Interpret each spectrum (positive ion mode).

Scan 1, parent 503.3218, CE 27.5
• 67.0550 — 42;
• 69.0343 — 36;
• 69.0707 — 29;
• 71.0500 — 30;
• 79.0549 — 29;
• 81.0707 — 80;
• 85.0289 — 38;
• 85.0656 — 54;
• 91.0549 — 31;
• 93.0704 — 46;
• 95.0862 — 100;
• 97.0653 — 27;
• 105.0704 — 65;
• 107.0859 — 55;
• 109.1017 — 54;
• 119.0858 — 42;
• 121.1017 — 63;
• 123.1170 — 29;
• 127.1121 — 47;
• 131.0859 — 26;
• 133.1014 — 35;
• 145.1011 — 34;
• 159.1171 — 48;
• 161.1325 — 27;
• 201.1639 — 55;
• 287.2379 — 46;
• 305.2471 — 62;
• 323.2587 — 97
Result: Precursor loses C6H12O6 to 323.2587. Fragments with one fitting formula: 161.1325 C12H17+, 159.1171 C12H15+, 145.1011 C11H13+, 133.1014 C10H13+, 131.0859 C10H11+, 127.1121 C8H15O+, 123.1170 C9H15+, 121.1017 C9H13+, 119.0858 C9H11+, 109.1017 C8H13+, 107.0859 C8H11+, 105.0704 C8H9+, 97.0653 C6H9O+, 95.0862 C7H11+, 93.0704 C7H9+, 91.0549 C7H7+, 85.0289 C4H5O2+, 79.0549 C6H7+.

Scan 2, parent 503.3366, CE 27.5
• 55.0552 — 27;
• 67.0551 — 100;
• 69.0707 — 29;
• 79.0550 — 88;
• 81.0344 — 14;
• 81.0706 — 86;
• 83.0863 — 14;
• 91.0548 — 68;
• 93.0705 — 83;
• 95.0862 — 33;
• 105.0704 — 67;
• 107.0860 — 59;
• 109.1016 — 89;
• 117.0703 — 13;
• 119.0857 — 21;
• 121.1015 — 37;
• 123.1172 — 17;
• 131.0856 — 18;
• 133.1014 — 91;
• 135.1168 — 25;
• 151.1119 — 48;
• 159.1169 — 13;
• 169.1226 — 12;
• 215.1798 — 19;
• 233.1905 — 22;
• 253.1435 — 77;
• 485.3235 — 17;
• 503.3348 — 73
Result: Fragments with one fitting formula: 169.1226 C10H17O2+, 159.1169 C12H15+, 151.1119 C10H15O+, 135.1168 C10H15+, 133.1014 C10H13+, 131.0856 C10H11+, 123.1172 C9H15+, 121.1015 C9H13+, 119.0857 C9H11+, 117.0703 C9H9+, 109.1016 C8H13+, 107.0860 C8H11+, 105.0704 C8H9+, 95.0862 C7H11+, 93.0705 C7H9+, 91.0548 C7H7+.

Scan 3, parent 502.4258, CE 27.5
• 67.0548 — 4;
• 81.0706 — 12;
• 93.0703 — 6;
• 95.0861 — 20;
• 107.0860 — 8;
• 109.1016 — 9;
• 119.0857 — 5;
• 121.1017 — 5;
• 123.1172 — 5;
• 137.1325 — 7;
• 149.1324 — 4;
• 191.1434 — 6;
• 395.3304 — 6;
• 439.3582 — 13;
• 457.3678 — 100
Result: Likely formula C32H52O3 ([M+NH4]+, ion C32H56NO3+). Confidence 0.78.
Peaks:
- 67.0548: C5H7+
- 81.0706: C6H9+
- 93.0703: C7H9+
- 95.0861: C7H11+
- 107.0860: C8H11+
- 109.1016: C8H13+
- 119.0857: C9H11+
- 121.1017: C9H13+
- 123.1172: C9H15+
- 137.1325: C10H17+
- 149.1324: C11H17+
- 191.1434: C13H19O+
- 439.3582: C30H47O2+
- 457.3678: C30H49O3+

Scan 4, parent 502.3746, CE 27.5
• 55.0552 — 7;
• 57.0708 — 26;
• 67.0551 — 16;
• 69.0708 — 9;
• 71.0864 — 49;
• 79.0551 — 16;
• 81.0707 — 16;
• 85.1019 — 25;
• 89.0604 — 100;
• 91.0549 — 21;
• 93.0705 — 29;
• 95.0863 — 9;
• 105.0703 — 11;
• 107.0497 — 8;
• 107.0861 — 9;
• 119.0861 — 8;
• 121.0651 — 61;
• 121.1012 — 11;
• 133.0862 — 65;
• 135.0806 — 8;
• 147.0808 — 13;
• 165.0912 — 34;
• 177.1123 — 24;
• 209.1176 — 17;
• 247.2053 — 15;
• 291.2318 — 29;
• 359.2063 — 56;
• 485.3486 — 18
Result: [M+NH4]+ of C27H48O7; a weak lead is CCCCCCCCCc1ccc(OCCOCCOCCOCCOCCOCCO)cc1 or something close to it. Confidence 0.51.
Peaks:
- 55.0552: C4H7+
- 57.0708: C4H9+
- 67.0551: C5H7+
- 69.0708: C5H9+
- 71.0864: C5H11+
- 79.0551: C6H7+
- 81.0707: C6H9+
- 85.1019: C6H13+
- 91.0549: C7H7+
- 93.0705: C7H9+
- 95.0863: C7H11+
- 105.0703: C8H9+
- 107.0497: C7H7O+
- 107.0861: C8H11+
- 119.0861: C9H11+
- 121.0651: C8H9O+
- 121.1012: C9H13+
- 135.0806: C9H11O+
- 147.0808: C10H11O+
- 165.0912: C10H13O2+
- 209.1176: C12H17O3+
- 247.2053: C17H27O+
- 359.2063: C18H31O7+
- 485.3486: C27H49O7+
Candidates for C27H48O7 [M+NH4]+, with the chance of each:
- CCCCCCCCCc1ccc(OCCOCCOCCOCCOCCOCCO)cc1 0.19
- CCCCCCC(C)(C)c1ccc(OCCOCCOCCOCCOCCOCCO)cc1 0.06
- CCCCCCCCCc1ccccc1OCCOCCOCCOCCOCCOCCO 0.03
- something else 0.72

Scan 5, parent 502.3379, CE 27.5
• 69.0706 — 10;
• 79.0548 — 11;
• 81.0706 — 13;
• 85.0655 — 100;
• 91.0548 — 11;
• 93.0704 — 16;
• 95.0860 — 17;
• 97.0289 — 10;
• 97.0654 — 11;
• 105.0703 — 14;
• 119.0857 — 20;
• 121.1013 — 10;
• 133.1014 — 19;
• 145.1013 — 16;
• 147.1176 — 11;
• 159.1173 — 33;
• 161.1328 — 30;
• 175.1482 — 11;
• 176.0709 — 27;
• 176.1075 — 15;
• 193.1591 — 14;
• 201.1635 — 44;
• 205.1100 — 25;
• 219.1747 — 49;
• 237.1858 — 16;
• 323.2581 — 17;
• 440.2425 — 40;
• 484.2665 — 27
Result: Tentative composition C26H48NO8+. Confidence 0.79.
Peaks:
- 69.0706: C5H9+
- 79.0548: C6H7+
- 81.0706: C6H9+
- 85.0655: C5H9O+
- 91.0548: C7H7+
- 93.0704: C7H9+
- 95.0860: C7H11+
- 97.0289: C5H5O2+
- 97.0654: C6H9O+
- 105.0703: C8H9+
- 119.0857: C9H11+
- 121.1013: C9H13+
- 133.1014: C10H13+
- 145.1013: C11H13+
- 147.1176: C11H15+
- 159.1173: C12H15+
- 161.1328: C12H17+
- 175.1482: C13H19+
- 176.0709: C10H10NO2+
- 176.1075: C11H14NO+
- 193.1591: C13H21O+
- 201.1635: C15H21+
- 205.1100: C12H15NO2+•
- 219.1747: C15H23O+
- 237.1858: C15H25O2+
- 323.2581: C20H35O3+

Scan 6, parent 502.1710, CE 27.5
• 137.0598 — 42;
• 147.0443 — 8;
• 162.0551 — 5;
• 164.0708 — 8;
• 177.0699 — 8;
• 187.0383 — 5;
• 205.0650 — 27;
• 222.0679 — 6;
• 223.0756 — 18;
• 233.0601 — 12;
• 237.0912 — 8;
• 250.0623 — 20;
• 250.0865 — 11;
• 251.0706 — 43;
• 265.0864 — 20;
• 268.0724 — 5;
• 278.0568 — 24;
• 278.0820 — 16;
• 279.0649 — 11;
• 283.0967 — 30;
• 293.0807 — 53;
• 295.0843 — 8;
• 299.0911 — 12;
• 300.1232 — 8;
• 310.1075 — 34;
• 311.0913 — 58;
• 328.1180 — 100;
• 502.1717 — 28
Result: Likely formula C25H27NO10 ([M+H]+, ion C25H28NO10+). Confidence 0.78.
Peaks:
- 137.0598: C8H9O2+
- 147.0443: C9H7O2+
- 162.0551: C9H8NO2+
- 164.0708: C9H10NO2+
- 177.0699: C14H9+
- 205.0650: C15H9O+
- 223.0756: C15H11O2+
- 233.0601: C16H9O2+
- 237.0912: C16H13O2+
- 250.0623: C16H10O3+•
- 250.0865: C16H12NO2+
- 251.0706: C16H11O3+
- 265.0864: C17H13O3+
- 278.0820: C17H12NO3+
- 279.0649: C17H11O4+
- 283.0967: C17H15O4+
- 293.0807: C18H13O4+
- 299.0911: C17H15O5+
- 300.1232: C17H18NO4+
- 310.1075: C18H16NO4+
- 311.0913: C18H15O5+
- 328.1180: C18H18NO5+
- 502.1717: C25H28NO10+ (precursor)

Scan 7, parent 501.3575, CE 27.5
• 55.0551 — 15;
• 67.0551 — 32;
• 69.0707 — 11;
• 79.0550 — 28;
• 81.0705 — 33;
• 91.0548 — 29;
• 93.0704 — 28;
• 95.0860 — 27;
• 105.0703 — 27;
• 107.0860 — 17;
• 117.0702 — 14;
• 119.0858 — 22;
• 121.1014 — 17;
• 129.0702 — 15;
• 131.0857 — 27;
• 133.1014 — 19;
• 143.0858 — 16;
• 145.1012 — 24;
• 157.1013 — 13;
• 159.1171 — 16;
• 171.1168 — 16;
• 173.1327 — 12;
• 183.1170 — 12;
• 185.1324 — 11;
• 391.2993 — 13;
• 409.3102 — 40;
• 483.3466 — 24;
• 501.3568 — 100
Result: Tentative composition C31H49O5+.
Peaks:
- 55.0551: C4H7+
- 67.0551: C5H7+
- 69.0707: C5H9+
- 79.0550: C6H7+
- 81.0705: C6H9+
- 91.0548: C7H7+
- 93.0704: C7H9+
- 95.0860: C7H11+
- 105.0703: C8H9+
- 107.0860: C8H11+
- 117.0702: C9H9+
- 119.0858: C9H11+
- 121.1014: C9H13+
- 129.0702: C10H9+
- 131.0857: C10H11+
- 133.1014: C10H13+
- 143.0858: C11H11+
- 145.1012: C11H13+
- 157.1013: C12H13+
- 159.1171: C12H15+
- 171.1168: C13H15+
- 173.1327: C13H17+
- 183.1170: C14H15+
- 185.1324: C14H17+
- 391.2993: C28H39O+
- 409.3102: C28H41O2+
- 483.3466: C31H47O4+
- 501.3568: C31H49O5+ (precursor)

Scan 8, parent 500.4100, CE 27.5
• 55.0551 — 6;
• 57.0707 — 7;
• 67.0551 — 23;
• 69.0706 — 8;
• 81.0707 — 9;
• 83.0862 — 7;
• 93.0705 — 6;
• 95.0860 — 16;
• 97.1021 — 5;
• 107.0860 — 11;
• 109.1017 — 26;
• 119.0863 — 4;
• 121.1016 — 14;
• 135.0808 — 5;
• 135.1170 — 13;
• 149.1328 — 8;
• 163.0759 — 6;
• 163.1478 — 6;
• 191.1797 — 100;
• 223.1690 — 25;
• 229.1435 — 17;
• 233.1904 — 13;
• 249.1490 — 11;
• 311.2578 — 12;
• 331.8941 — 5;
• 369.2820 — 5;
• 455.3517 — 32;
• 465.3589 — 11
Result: Tentative composition C32H54NO3+. Confidence 0.83.
Peaks:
- 55.0551: C4H7+
- 57.0707: C4H9+
- 67.0551: C5H7+
- 69.0706: C5H9+
- 81.0707: C6H9+
- 83.0862: C6H11+
- 93.0705: C7H9+
- 95.0860: C7H11+
- 97.1021: C7H13+
- 107.0860: C8H11+
- 109.1017: C8H13+
- 119.0863: C9H11+
- 121.1016: C9H13+
- 135.0808: C9H11O+
- 135.1170: C10H15+
- 149.1328: C11H17+
- 163.0759: C10H11O2+
- 163.1478: C12H19+
- 191.1797: C14H23+
- 223.1690: C14H23O2+
- 233.1904: C16H25O+
- 249.1490: C15H21O3+
- 455.3517: C30H47O3+

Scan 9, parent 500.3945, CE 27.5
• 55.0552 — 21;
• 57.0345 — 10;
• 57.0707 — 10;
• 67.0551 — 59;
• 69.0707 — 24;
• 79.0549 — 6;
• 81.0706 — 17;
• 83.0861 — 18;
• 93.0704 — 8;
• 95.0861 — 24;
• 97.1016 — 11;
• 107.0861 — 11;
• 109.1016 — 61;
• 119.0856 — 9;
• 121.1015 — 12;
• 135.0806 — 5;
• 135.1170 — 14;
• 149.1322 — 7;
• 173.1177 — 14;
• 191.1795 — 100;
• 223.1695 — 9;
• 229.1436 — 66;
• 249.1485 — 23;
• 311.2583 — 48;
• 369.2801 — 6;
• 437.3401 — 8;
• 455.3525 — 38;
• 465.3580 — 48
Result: Likely formula C28H50O6 ([M+NH4]+, ion C28H54NO6+). Confidence 0.92.
Peaks:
- 55.0552: C4H7+
- 57.0345: C3H5O+
- 57.0707: C4H9+
- 67.0551: C5H7+
- 69.0707: C5H9+
- 79.0549: C6H7+
- 81.0706: C6H9+
- 83.0861: C6H11+
- 93.0704: C7H9+
- 95.0861: C7H11+
- 97.1016: C7H13+
- 107.0861: C8H11+
- 109.1016: C8H13+
- 119.0856: C9H11+
- 121.1015: C9H13+
- 135.0806: C9H11O+
- 135.1170: C10H15+
- 149.1322: C11H17+
- 173.1177: C9H17O3+
- 191.1795: C14H23+
- 223.1695: C14H23O2+
- 229.1436: C12H21O4+
- 249.1485: C15H21O3+
- 311.2583: C19H35O3+
- 369.2801: C25H37O2+
- 465.3580: C28H49O5+

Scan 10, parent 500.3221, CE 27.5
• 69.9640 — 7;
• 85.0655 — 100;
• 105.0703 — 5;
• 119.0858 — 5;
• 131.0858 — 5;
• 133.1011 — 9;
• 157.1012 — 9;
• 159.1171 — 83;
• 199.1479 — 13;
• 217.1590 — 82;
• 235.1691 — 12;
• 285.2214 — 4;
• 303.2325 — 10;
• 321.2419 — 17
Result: Tentative composition C26H46NO8+. Confidence 0.76.
Peaks:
- 85.0655: C5H9O+
- 105.0703: C8H9+
- 119.0858: C9H11+
- 131.0858: C10H11+
- 133.1011: C10H13+
- 157.1012: C12H13+
- 159.1171: C12H15+
- 199.1479: C15H19+
- 217.1590: C15H21O+
- 235.1691: C15H23O2+
- 303.2325: C20H31O2+

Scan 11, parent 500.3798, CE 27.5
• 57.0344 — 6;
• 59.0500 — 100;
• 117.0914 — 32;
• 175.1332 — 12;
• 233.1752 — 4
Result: Likely PPG (8), CC(O)COC(C)COC(C)COC(C)COC(C)COC(C)COC(C)COC(C)CO (C24H50O9, [M+NH4]+). Confidence 0.72.
Peaks:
- 57.0344: C3H5O+
- 59.0500: C3H7O+
- 117.0914: C6H13O2+
- 175.1332: C9H19O3+
- 233.1752: C12H25O4+
Candidates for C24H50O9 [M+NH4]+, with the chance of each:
- PPG (8), CC(O)COC(C)COC(C)COC(C)COC(C)COC(C)COC(C)COC(C)CO 0.72
- CC(O)COC(C)COC(C)COC(C)COCC(C)OCC(C)OCC(C)OCC(C)O 0.06
- something else 0.22

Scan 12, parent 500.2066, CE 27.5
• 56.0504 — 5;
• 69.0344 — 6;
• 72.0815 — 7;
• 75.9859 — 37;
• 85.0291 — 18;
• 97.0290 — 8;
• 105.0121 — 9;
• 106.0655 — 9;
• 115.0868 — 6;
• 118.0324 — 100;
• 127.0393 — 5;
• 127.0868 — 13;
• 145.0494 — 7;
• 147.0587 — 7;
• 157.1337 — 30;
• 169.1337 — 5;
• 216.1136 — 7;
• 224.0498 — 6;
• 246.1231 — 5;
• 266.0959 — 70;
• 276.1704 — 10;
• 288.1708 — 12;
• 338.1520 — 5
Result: Fragments with one fitting formula: 169.1337 C9H17N2O+, 157.1337 C8H17N2O+, 127.0868 C6H11N2O+, 115.0868 C5H11N2O+, 106.0655 C7H8N+, 97.0290 C5H5O2+, 85.0291 C4H5O2+.

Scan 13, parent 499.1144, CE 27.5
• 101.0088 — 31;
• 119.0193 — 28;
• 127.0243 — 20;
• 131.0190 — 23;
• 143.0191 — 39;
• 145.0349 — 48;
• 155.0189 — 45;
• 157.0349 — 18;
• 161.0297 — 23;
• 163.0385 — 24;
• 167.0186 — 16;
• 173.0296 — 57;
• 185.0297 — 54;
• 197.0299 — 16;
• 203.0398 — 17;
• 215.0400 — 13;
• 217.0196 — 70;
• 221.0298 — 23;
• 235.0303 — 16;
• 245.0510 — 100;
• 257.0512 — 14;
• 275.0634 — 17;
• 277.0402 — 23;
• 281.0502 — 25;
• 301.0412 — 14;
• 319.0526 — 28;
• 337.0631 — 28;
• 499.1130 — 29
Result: Precursor loses C6H10O5 to 337.0631, C6H12O6 to 319.0526.

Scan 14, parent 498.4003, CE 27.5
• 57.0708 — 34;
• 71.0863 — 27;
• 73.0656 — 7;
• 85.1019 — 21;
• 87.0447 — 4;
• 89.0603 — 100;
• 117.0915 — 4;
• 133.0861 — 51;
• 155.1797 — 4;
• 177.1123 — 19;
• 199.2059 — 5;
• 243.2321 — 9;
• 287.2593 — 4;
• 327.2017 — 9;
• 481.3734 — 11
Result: [M+NH4]+ of C25H52O8; a weak lead is CCCCCCCCCCCOCCOCCOCCOCCOCCOCCOCCO or something close to it. Confidence 0.52.
Peaks:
- 57.0708: C4H9+
- 71.0863: C5H11+
- 73.0656: C4H9O+
- 85.1019: C6H13+
- 87.0447: C4H7O2+
- 89.0603: C4H9O2+
- 117.0915: C6H13O2+
- 133.0861: C6H13O3+
- 155.1797: C11H23+
- 177.1123: C8H17O4+
- 199.2059: C13H27O+
- 243.2321: C15H31O2+
- 327.2017: C14H31O8+
- 481.3734: C25H53O8+
Candidates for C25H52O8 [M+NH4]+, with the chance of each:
- CCCCCCCCCCOCC(C)OCCOCCOCCOCCOCCOCCO 0.30
- CCCCCCCCCCCOCCOCCOCCOCCOCCOCCOCCO 0.12
- something else 0.58

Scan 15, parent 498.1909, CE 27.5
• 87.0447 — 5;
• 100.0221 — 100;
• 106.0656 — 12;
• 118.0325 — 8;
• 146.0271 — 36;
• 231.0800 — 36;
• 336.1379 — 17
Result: Precursor loses C6H10O5 to 336.1379. Fragments with one fitting formula: 106.0656 C7H8N+. Candidate ion formulas, none certain: C22H32N3O8S+ (score 0.45, explains 84%).

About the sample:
Species named by the depositors: Adiantum capillus-veneris
Acquired on: Q Exactive
Dataset: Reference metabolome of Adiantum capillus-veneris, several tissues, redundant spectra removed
